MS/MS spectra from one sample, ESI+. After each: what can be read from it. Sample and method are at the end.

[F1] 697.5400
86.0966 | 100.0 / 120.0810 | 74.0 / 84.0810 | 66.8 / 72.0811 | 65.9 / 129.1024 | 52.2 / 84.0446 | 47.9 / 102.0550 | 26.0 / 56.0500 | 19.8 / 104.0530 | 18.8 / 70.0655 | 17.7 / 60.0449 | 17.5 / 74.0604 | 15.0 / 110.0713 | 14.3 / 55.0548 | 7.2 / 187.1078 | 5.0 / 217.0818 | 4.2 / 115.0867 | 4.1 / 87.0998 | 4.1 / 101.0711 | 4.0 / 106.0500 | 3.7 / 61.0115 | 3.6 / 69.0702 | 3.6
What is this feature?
Low-mass fragments fit 129.1024 C6H13N2O+, 120.0810 C8H10N+, 110.0713 C5H8N3+, 102.0550 C4H8NO2+, 86.0966 C5H12N+, 84.0810 C5H10N+, 84.0446 C4H6NO+, 74.0604 C3H8NO+, 72.0811 C4H10N+, 70.0655 C4H8N+, 60.0449 C2H6NO+, 56.0500 C3H6N+, 55.0548 C4H7+. Eluted at 264 s.

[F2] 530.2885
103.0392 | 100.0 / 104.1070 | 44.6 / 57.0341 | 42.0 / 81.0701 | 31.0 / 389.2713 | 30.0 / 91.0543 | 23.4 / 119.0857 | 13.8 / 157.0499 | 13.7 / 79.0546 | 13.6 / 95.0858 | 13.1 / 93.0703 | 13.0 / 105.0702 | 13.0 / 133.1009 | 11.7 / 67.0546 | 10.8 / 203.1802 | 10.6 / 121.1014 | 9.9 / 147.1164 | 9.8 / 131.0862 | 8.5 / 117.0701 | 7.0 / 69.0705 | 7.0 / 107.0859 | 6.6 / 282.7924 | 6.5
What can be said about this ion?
Ion formula probably C26H45NO8P+. Eluted at 372 s.
Assigned peaks: 57.0341 C3H5O+; 67.0546 C5H7+; 69.0705 C5H9+; 79.0546 C6H7+; 81.0701 C6H9+; 91.0543 C7H7+; 93.0703 C7H9+; 95.0858 C7H11+; 103.0392 C4H7O3+; 104.1070 C5H14NO+; 105.0702 C8H9+; 107.0859 C8H11+; 117.0701 C9H9+; 119.0857 C9H11+; 121.1014 C9H13+; 131.0862 C10H11+; 133.1009 C10H13+; 147.1164 C11H15+; 157.0499 C7H9O4+; 203.1802 C15H23+

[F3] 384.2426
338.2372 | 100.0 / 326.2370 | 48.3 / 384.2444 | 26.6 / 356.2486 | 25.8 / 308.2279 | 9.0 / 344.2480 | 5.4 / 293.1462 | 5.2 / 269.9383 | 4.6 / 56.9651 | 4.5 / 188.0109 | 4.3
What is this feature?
Precursor loses CO to 356.2486, CH2O2 to 338.2372. Eluted at 433 s.

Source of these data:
Organism or sample type: Mus musculus
Acquired on: Q Exactive
Study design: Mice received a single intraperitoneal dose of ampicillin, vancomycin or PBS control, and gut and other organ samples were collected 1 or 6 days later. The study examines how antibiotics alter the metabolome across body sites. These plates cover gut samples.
Extract: methanol-water (1:1)
Method: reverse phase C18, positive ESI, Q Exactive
Title: ABX 3D Mouse Plates 1-16
